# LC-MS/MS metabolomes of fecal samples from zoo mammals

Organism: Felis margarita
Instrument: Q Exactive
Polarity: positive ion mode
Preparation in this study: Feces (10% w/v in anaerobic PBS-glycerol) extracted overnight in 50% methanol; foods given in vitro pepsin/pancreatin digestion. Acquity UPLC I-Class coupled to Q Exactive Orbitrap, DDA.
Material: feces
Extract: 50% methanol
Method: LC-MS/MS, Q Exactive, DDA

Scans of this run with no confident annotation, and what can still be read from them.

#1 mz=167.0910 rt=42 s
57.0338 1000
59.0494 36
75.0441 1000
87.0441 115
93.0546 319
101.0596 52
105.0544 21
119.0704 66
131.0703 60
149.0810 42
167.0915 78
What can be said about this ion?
Likely Diglycerol, OCC(O)COCC(O)CO (C6H14O5, [M+H]+). Class: Glycerolipids. (p = 0.74).
Annotated peaks: 57.0338 C3H5O+ (C3H10O4 lost); 75.0441 C3H7O2+ (C3H8O3 lost); 87.0441 C4H7O2+ (C2H8O3 lost); 93.0546 C3H9O3+ (C3H6O2 lost); 101.0596 C5H9O2+ (CH6O3 lost); 119.0704 C5H11O3+ (CH4O2 lost); 131.0703 C6H11O3+ (2 H2O lost); 149.0810 C6H13O4+ (H2O lost); 167.0915 C6H15O5+ (precursor)
Possible structures for C6H14O5 [M+H]+ (probability): Diglycerol, OCC(O)COCC(O)CO, p=0.74; something else, p=0.26

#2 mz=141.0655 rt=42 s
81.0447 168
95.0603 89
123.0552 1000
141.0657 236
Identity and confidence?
[M+H]+ of C6H8N2O2; best candidate, uncertain: imidazole propionate, O=C(O)CCc1c[nH]cn1. Class: Azoles. (p = 0.53).
Annotated peaks: 81.0447 C4H5N2+ (C2H4O2 lost); 95.0603 C5H7N2+ (CH2O2 lost); 123.0552 C6H7N2O+ (H2O lost); 141.0657 C6H9N2O2+ (precursor)
Possible structures for C6H8N2O2 [M+H]+ (probability): imidazole propionate, O=C(O)CCc1c[nH]cn1, p=0.53; 2-(1,2-dihydropyrazin-2-yl)acetic acid, O=C(O)CC1C=NC=CN1, p=0.05; something else, p=0.42

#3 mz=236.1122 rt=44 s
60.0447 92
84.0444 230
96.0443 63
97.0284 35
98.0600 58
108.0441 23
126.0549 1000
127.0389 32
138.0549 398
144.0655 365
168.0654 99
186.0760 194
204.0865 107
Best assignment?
Likely Methyl 2-acetamido-2-deoxy-glucopyranoside, COC1OC(CO)C(O)C(O)C1NC(C)=O or a close isomer (C9H17NO6, [M+H]+). Class: Organooxygen compounds. (p = 0.84).
Annotated peaks: 60.0447 C2H6NO+ (C7H12O5 lost); 84.0444 C4H6NO+ (C5H12O5 lost); 96.0443 C5H6NO+ (C4H12O5 lost); 98.0600 C5H8NO+ (C4H10O5 lost); 126.0549 C6H8NO2+ (C3H10O4 lost); 138.0549 C7H8NO2+ (C2H10O4 lost); 144.0655 C6H10NO3+ (C3H8O3 lost); 168.0654 C8H10NO3+ (CH8O3 lost); 186.0760 C8H12NO4+ (CH6O2 lost); 204.0865 C8H14NO5+ (CH4O lost)
Possible structures for C9H17NO6 [M+H]+ (probability): Methyl 2-acetamido-2-deoxy-glucopyranoside, COC1OC(CO)C(O)C(O)C1NC(C)=O, p=0.30; COC1OC(CO)C(O)C(NC(C)=O)C1O, p=0.04; COC1OC(C(O)CO)C(O)C1NC(C)=O, p=0.03; something else, p=0.63

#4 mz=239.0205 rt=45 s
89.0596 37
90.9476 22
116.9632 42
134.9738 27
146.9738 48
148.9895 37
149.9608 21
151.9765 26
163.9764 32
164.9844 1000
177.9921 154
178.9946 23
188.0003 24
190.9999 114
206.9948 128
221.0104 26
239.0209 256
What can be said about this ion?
Likely iron adduct ion: FeC6H15O6+. (p = 0.93)

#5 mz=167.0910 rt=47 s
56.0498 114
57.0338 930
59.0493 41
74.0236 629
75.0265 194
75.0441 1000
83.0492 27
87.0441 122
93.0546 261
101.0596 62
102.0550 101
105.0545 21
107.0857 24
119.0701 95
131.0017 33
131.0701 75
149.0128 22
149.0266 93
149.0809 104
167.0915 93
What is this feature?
Likely Diglycerol, OCC(O)COCC(O)CO (C6H14O5, [M+H]+). Class: Glycerolipids. (p = 0.74).
Annotated peaks: 57.0338 C3H5O+ (C3H10O4 lost); 59.0493 C3H7O+ (C3H8O4 lost); 75.0441 C3H7O2+ (C3H8O3 lost); 87.0441 C4H7O2+ (C2H8O3 lost); 93.0546 C3H9O3+ (C3H6O2 lost); 101.0596 C5H9O2+ (CH6O3 lost); 119.0701 C5H11O3+ (CH4O2 lost); 131.0701 C6H11O3+ (2 H2O lost); 149.0809 C6H13O4+ (H2O lost); 167.0915 C6H15O5+ (precursor)
Possible structures for C6H14O5 [M+H]+ (probability): Diglycerol, OCC(O)COCC(O)CO, p=0.74; something else, p=0.26

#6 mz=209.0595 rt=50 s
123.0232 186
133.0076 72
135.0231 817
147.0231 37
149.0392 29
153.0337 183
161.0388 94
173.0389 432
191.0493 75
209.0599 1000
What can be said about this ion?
Likely calcium adduct ion: CaC8H13N2O2+. This scan alone may not settle the call. (p = 0.69)

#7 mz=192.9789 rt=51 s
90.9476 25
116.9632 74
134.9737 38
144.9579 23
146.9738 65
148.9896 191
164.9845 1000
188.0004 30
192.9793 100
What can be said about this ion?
Reads as inorganic or metal-containing ion. (p = 0.80)

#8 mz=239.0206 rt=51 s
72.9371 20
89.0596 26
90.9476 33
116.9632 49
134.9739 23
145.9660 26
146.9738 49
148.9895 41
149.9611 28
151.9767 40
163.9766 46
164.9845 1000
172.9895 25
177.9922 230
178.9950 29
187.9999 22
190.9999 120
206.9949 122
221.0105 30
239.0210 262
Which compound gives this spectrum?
Likely iron adduct ion: FeC6H15O6+. (p = 0.93)

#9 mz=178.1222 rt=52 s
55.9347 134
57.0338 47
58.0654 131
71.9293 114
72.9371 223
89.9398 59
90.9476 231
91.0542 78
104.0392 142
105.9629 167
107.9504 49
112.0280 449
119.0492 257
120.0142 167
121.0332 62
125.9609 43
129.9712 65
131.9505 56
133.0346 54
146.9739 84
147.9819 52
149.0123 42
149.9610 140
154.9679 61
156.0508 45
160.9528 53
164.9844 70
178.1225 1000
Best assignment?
Best ion formula, uncertain: C11H16NO+. Some main peaks are unassigned, so the spectrum may be mixed.

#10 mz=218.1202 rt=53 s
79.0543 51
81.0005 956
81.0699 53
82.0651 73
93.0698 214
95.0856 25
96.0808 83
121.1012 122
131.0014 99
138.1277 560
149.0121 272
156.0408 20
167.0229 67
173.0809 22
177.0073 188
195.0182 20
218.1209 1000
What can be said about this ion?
Best ion formula, uncertain: C10H20NO2S+. (p = 0.58).
Annotated peaks: 79.0543 C6H7+ (C4H13NO2S lost); 81.0005 CH5O2S+ (C9H15N lost); 81.0699 C6H9+ (C4H11NO2S lost); 82.0651 C5H8N+ (C5H12O2S lost); 93.0698 C7H9+ (C3H11NO2S lost); 96.0808 C6H10N+ (C4H10O2S lost); 121.1012 C9H13+ (CH7NO2S lost); 138.1277 C9H16N+ (CH4O2S lost); 218.1209 C10H20NO2S+ (precursor)
Possible structures for C10H19NO2S [M+H]+ (probability): 9-methylsulfonylnonanenitrile, CS(=O)(=O)CCCCCCCCC#N, p=0.44; something else, p=0.56

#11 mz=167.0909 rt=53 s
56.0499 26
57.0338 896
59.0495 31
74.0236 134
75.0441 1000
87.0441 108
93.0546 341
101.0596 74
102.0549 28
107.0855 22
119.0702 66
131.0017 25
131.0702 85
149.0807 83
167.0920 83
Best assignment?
Likely Diglycerol, OCC(O)COCC(O)CO (C6H14O5, [M+H]+). Class: Glycerolipids. (p = 0.75).
Annotated peaks: 57.0338 C3H5O+ (C3H10O4 lost); 75.0441 C3H7O2+ (C3H8O3 lost); 87.0441 C4H7O2+ (C2H8O3 lost); 93.0546 C3H9O3+ (C3H6O2 lost); 101.0596 C5H9O2+ (CH6O3 lost); 119.0702 C5H11O3+ (CH4O2 lost); 131.0702 C6H11O3+ (2 H2O lost); 149.0807 C6H13O4+ (H2O lost); 167.0920 C6H15O5+ (precursor)
Possible structures for C6H14O5 [M+H]+ (probability): Diglycerol, OCC(O)COCC(O)CO, p=0.75; something else, p=0.25

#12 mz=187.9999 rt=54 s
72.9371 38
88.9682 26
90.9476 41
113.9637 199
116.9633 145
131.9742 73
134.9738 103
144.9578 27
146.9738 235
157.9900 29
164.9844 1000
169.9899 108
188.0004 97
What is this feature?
Reads as inorganic or metal-containing ion. (p = 0.80)

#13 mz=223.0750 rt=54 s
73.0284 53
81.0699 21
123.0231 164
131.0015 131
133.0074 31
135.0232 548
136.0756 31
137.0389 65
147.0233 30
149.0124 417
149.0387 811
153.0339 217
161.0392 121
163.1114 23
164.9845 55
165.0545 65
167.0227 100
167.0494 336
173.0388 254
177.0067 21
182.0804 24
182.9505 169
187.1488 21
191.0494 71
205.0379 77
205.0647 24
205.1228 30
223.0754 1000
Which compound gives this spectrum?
Best ion formula, uncertain: C10H16NaO2S+. This ion alone may not settle the call. (p = 0.74).
Annotated peaks: 73.0284 C3H5O2+ (C7H11NaS lost); 123.0231 C5H8NaS+ (C5H8O2 lost); 135.0232 C6H8NaS+ (C4H8O2 lost); 137.0389 C6H10NaS+ (C4H6O2 lost); 149.0387 C7H10NaS+ (C3H6O2 lost); 153.0339 C6H10NaOS+ (C4H6O lost); 161.0392 C8H10NaS+ (C2H6O2 lost); 167.0494 C7H12NaOS+ (C3H4O lost); 191.0494 C9H12NaOS+ (CH4O lost); 223.0754 C10H16NaO2S+ (precursor)

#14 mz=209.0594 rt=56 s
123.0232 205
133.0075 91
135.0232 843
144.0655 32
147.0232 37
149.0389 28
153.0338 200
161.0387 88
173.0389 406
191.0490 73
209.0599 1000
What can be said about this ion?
Likely calcium adduct ion: CaC8H13N2O2+. This scan alone may not settle the call. (p = 0.69)

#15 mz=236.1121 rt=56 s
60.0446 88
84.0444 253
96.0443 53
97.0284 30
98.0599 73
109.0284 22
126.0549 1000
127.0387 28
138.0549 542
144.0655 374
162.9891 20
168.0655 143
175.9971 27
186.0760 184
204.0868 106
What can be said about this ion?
Likely Methyl 2-acetamido-2-deoxy-glucopyranoside, COC1OC(CO)C(O)C(O)C1NC(C)=O or a close isomer (C9H17NO6, [M+H]+). Class: Organooxygen compounds. (p = 0.84).
Annotated peaks: 60.0446 C2H6NO+ (C7H12O5 lost); 84.0444 C4H6NO+ (C5H12O5 lost); 96.0443 C5H6NO+ (C4H12O5 lost); 98.0599 C5H8NO+ (C4H10O5 lost); 126.0549 C6H8NO2+ (C3H10O4 lost); 138.0549 C7H8NO2+ (C2H10O4 lost); 144.0655 C6H10NO3+ (C3H8O3 lost); 168.0655 C8H10NO3+ (CH8O3 lost); 186.0760 C8H12NO4+ (CH6O2 lost); 204.0868 C8H14NO5+ (CH4O lost)
Possible structures for C9H17NO6 [M+H]+ (probability): Methyl 2-acetamido-2-deoxy-glucopyranoside, COC1OC(CO)C(O)C(O)C1NC(C)=O, p=0.30; COC1OC(CO)C(O)C(NC(C)=O)C1O, p=0.04; COC1OC(C(O)CO)C(O)C1NC(C)=O, p=0.03; something else, p=0.63

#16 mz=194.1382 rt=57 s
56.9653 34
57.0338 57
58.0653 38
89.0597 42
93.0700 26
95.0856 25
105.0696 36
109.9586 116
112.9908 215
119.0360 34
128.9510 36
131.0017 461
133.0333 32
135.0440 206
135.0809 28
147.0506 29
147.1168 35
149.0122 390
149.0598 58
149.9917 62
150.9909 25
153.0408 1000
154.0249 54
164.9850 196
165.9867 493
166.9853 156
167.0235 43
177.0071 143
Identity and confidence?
Best ion formula, uncertain: C8H20NO4+. This scan alone may not settle the call. Some main peaks are unassigned, so the spectrum may be mixed.

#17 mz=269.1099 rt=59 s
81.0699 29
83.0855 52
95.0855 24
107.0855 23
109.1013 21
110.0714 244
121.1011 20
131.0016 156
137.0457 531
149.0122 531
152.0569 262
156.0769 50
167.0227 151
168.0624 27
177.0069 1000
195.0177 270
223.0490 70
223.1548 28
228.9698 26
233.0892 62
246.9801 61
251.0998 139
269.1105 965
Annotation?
Composition C10H18N2NaO5+; not identified further. This ion alone may not settle the call.

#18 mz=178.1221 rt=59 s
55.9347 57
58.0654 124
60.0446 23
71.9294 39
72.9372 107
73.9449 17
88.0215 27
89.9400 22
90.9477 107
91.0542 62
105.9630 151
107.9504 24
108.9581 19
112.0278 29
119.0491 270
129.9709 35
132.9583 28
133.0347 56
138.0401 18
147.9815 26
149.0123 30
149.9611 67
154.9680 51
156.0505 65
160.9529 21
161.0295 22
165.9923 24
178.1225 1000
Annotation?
C11H16NO+; most likely C11H15NO as [M+H]+. No structure assigned.

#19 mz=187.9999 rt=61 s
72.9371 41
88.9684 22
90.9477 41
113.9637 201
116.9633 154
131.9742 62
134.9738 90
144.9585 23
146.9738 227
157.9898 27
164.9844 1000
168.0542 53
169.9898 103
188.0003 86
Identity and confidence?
Reads as inorganic or metal-containing ion. (p = 0.80)
